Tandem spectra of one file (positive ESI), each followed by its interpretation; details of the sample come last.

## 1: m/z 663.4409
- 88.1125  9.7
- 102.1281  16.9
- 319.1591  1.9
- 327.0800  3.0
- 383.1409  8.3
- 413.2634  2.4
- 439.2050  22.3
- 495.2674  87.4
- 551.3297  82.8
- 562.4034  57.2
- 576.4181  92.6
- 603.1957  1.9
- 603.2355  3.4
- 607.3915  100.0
Small ions: 102.1281 C6H16N+, 88.1125 C5H14N+. No confident formula. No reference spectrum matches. It comes off at 15.3 min.

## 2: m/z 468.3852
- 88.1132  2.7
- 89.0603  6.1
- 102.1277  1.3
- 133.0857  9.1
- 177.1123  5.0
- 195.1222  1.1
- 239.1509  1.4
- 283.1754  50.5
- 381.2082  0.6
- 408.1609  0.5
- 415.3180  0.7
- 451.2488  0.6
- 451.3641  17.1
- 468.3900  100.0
Small ions: 89.0603 C4H9O2+, 88.1132 C5H14N+. No confident formula. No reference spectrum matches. It comes off at 16.4 min.

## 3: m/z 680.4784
- 439.2021  3.4
- 495.2670  15.8 "C30H40O4P+"
- 512.2459  1.1
- 551.3283  20.2 "C34H48O4P+"
- 568.3153  1.1
- 600.4667  1.1
- 607.3910  30.9 "C38H56O4P+ loss of C4H11N"
- 663.4545  100.0 "C42H64O4P+ loss of NH3"
- 680.4767  34.8 "precursor"
Likely Tris(2,4-di-tert-butylphenyl)phosphate, CC(C)(C)c1ccc(OP(=O)(Oc2ccc(C(C)(C)C)cc2C(C)(C)C)Oc2ccc(C(C)(C)C)cc2C(C)(C)C)c(C(C)(C)C)c1 (C42H63O4P, [M+NH4]+). It comes off at 16.5 min.
Possible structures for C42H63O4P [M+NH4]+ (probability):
  Tris(2,4-di-tert-butylphenyl)phosphate, CC(C)(C)c1ccc(OP(=O)(Oc2ccc(C(C)(C)C)cc2C(C)(C)C)Oc2ccc(C(C)(C)C)cc2C(C)(C)C)c(C(C)(C)C)c1 73%
  tris(3,5-ditert-butylphenyl) phosphate, CC(C)(C)c1cc(OP(=O)(Oc2cc(C(C)(C)C)cc(C(C)(C)C)c2)Oc2cc(C(C)(C)C)cc(C(C)(C)C)c2)cc(C(C)(C)C)c1 4%
  something else 23%

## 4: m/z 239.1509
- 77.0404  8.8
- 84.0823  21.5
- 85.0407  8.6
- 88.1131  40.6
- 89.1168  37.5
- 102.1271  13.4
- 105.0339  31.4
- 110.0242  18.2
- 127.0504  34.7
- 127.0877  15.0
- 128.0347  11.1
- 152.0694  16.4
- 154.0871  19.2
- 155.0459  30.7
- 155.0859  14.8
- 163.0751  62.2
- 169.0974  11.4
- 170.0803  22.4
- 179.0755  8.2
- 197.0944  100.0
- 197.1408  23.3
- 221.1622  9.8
Precursor loses C2H2O to 197.1408. Small ions: 154.0871 C8H12NO2+, 127.0877 C6H11N2O+, 127.0504 C5H7N2O2+, 110.0242 C5H4NO2+, 88.1131 C5H14N+, 85.0407 C3H5N2O+. No confident formula. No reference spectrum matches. It comes off at 17.8 min.

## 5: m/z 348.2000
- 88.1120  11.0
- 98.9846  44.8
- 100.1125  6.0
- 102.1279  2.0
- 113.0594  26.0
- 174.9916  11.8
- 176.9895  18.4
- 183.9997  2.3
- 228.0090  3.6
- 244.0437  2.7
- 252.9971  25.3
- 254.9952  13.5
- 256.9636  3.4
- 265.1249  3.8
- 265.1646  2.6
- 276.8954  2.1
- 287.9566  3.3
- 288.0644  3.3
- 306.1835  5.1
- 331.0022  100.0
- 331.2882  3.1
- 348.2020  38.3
Small ions: 100.1125 C6H14N+, 88.1120 C5H14N+. No confident formula. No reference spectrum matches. It comes off at 18.1 min.

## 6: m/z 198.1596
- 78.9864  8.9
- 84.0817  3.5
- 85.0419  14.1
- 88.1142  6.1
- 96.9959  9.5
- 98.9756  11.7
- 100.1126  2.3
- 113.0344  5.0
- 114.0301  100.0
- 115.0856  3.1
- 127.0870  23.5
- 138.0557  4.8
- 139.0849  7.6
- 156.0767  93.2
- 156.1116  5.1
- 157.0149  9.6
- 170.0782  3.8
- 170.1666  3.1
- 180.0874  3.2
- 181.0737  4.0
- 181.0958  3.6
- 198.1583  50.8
Small ions: 127.0870 C6H11N2O+. No confident formula. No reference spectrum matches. It comes off at 18.5 min.

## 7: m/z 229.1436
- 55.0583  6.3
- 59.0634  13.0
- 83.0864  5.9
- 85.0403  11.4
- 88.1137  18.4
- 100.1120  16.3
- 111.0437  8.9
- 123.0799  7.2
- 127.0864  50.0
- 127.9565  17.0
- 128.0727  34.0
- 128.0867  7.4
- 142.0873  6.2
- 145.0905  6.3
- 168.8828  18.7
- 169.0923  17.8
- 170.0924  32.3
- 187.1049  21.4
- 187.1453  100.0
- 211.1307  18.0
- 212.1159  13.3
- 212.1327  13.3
Small ions: 170.0924 C7H12N3O2+, 100.1120 C6H14N+, 83.0864 C6H11+. No confident formula. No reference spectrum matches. It comes off at 19.2 min.

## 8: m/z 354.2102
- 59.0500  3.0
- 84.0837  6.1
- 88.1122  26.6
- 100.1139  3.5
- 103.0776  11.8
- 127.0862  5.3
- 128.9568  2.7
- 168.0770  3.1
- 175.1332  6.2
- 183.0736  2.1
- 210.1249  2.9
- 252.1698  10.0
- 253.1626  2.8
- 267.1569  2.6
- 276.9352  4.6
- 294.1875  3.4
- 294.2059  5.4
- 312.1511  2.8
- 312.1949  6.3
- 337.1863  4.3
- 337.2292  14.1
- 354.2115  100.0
Small ions: 88.1122 C5H14N+, 59.0500 C3H7O+. No confident formula. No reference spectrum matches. It comes off at 19.3 min.

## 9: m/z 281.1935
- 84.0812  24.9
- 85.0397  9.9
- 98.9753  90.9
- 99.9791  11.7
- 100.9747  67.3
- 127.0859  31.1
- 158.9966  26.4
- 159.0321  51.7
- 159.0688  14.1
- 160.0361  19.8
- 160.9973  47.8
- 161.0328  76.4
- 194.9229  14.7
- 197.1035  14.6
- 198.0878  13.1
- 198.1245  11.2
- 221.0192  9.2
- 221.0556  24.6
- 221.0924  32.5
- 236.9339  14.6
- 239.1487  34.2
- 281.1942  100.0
Small ions: 85.0397 C3H5N2O+, 84.0812 C5H10N+. Possible markers: 84.0812 (lysine or pipecolate immonium). No confident formula. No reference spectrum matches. It comes off at 19.7 min.

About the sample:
Organism: Rattus norvegicus
Material: plasma
Treatment: 8 weeks exercise training
Strain: low responder to training (LRT)
Method: RP LC-QTOF
Sex: Female
Time: 106 week of age
Title: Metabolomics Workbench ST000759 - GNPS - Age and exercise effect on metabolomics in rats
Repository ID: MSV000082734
